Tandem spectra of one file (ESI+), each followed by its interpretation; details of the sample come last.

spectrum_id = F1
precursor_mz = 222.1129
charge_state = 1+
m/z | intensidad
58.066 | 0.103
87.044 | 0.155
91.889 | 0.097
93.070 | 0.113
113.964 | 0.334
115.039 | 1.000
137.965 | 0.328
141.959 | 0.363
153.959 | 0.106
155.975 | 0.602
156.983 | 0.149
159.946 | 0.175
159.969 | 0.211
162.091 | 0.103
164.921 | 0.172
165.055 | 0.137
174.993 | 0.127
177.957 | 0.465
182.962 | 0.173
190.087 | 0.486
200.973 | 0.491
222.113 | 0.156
Ion formula probably C12H16NO3+. Much of the strong signal is not assigned to this ion. tR 3.1 min.

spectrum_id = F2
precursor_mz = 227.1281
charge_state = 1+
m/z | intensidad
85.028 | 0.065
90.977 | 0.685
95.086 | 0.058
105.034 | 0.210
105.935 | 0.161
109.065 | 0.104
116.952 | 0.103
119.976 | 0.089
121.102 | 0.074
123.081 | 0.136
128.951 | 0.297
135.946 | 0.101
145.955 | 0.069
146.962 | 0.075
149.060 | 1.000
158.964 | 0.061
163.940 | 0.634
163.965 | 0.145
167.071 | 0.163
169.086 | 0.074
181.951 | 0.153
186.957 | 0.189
Likely formula C12H18O4 ([M+H]+, ion C12H19O4+). Much of the strong signal is not assigned to this ion. tR 3.1 min.

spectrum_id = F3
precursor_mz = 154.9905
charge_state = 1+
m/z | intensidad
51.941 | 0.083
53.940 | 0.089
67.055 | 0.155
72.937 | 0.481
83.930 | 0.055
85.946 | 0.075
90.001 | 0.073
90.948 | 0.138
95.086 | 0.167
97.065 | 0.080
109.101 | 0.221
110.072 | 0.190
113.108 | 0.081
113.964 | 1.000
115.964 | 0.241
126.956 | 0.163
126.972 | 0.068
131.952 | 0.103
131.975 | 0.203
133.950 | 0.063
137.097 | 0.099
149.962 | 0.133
Reads as inorganic or metal-containing ion. tR 3.2 min.

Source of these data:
Organism: Homo sapiens
Acquired on: Q Exactive
Study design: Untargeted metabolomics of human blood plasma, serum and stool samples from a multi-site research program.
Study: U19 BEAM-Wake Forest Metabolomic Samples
Keywords: Serum, Plasma, Fecal
